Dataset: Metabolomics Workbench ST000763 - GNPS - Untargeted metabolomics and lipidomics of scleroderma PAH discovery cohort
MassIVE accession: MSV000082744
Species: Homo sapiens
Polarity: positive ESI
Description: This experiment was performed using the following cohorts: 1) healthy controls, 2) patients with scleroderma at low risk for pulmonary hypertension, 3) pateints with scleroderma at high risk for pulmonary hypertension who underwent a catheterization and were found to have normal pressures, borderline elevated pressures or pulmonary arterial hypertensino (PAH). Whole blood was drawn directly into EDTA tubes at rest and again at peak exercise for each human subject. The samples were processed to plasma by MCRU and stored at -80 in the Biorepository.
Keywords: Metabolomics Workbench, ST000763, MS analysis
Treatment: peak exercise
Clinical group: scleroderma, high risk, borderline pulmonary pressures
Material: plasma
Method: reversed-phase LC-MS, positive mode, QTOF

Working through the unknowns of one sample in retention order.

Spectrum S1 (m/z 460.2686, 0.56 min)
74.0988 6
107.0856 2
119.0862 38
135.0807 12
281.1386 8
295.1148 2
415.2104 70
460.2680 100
Best ion formula, uncertain: C26H38NO6+. Estimated probability 0.59.
Peak assignments: 119.0862: C9H11+; 135.0807: C9H11O+; 281.1386: C15H21O5+; 415.2104: C24H31O6+ (loss of C2H7N); 460.2680: precursor

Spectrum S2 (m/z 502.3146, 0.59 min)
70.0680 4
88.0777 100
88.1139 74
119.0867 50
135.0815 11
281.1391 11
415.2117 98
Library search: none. No confident formula. By mass alone: 135.0815 C9H11O+, 119.0867 C9H11+.

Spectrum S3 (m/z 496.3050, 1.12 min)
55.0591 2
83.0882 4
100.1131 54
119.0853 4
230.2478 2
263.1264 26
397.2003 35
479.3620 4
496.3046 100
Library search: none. No confident formula. By mass alone: 119.0853 C9H11+, 100.1131 C6H14N+.

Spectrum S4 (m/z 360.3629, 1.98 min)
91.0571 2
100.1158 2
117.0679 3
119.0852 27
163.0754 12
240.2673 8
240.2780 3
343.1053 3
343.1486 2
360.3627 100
Ion formula C25H46N+; adduct and structure open. This scan alone may not settle the call.

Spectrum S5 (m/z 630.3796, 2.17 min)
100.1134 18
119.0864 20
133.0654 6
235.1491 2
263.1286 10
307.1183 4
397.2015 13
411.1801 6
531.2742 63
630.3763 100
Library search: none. Candidate ion formulas, none certain: C39H52NO6+ (score 0.14, explains 84%). By mass alone: 119.0864 C9H11+.

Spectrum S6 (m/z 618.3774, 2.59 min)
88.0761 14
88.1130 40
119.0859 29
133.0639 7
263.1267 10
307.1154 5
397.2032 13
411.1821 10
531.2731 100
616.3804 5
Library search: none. No confident formula. By mass alone: 119.0859 C9H11+, 88.1130 C5H14N+, 88.0761 C4H10NO+.

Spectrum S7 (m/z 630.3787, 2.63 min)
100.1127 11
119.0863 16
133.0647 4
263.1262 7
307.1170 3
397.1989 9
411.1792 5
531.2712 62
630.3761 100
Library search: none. No confident formula. By mass alone: 119.0863 C9H11+, 100.1127 C6H14N+.

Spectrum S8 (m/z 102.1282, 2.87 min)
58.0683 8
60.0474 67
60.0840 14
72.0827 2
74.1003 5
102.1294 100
Best ion formula, uncertain: C6H16N+.

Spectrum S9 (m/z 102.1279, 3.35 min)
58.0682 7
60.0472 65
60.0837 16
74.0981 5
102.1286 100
Best ion formula, uncertain: C6H16N+.

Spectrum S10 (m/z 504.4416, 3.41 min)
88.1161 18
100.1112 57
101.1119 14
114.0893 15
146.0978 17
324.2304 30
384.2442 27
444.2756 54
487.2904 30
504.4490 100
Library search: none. No confident formula. By mass alone: 146.0978 C10H12N+, 100.1112 C6H14N+.

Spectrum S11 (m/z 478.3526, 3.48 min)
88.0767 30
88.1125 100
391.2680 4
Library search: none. Candidate ion formulas, none certain: C28H48NO5+ (score 0.71, explains 77%). Top candidate: [M+H]+ of C28H47NO5. Assuming C28H48NO5+: fragment formulas: 88.1125 C5H14N+, 88.0767 C4H10NO+.

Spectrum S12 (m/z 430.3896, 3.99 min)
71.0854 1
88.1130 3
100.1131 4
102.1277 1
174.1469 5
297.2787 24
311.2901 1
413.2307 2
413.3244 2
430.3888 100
Likely formula C25H51NO4 ([M+H]+, ion C25H52NO4+). Class: Fatty Acyls. Estimated probability 0.89.
Peak assignments: 71.0854: C5H11+; 88.1130: C5H14N+; 100.1131: C6H14N+; 102.1277: C6H16N+; 297.2787: C19H37O2+; 430.3888: precursor
Ranked candidates for C25H51NO4 [M+H]+: CCCCCCCCCCCCCCCC(=O)OC(C)CN(CC(C)O)CC(C)O (in silico), p=17%; not listed, p=83%

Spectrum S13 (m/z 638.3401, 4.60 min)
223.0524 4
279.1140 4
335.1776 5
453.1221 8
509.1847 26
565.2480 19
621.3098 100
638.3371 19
Best ion formula, uncertain: C33H54NO7P2+. Estimated probability 0.59.
Peak assignments: 453.1221: C21H27O7P2+; 509.1847: C25H35O7P2+; 565.2480: C29H43O7P2+ (loss of C4H11N); 621.3098: C33H51O7P2+ (loss of NH3); 638.3371: precursor
Ranked candidates for C33H50O7P2 [M+NH4]+: CC(C)(C)c1ccc(OP2OCC3(CO2)COP(=O)(Oc2ccc(C(C)(C)C)cc2C(C)(C)C)OC3)c(C(C)(C)C)c1, p=39%; not listed, p=61%

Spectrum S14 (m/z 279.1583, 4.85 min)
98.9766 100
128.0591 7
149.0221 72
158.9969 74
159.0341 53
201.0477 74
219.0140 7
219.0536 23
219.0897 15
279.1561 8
Likely calcium adduct ion: CaC10H27N2O4+. Estimated probability 0.73.

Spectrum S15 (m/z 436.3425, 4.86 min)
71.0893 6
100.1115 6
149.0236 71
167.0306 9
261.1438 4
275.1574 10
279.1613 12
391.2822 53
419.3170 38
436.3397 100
Best ion formula, uncertain: C26H46NO4+. This scan alone may not settle the call. Estimated probability 0.69.
Peak assignments: 149.0236: C8H5O3+; 279.1613: C16H23O4+; 419.3170: C26H43O4+ (loss of NH3); 436.3397: precursor
Ranked candidates for C26H42O4 [M+NH4]+: Dinonyl phthalate, CCCCCCCCCOC(=O)c1ccccc1C(=O)OCCCCCCCCC, p=14%; Octyl decyl phthalate, CCCCCCCCCCOC(=O)c1ccccc1C(=O)OCCCCCCCC, p=9%; 1-O-heptyl 2-O-undecyl benzene-1,2-dicarboxylate, CCCCCCCCCCCOC(=O)c1ccccc1C(=O)OCCCCCCC, p=5%; 2-octadecoxycarbonylbenzoic acid, CCCCCCCCCCCCCCCCCCOC(=O)c1ccccc1C(=O)O, p=3%; not listed, p=69%
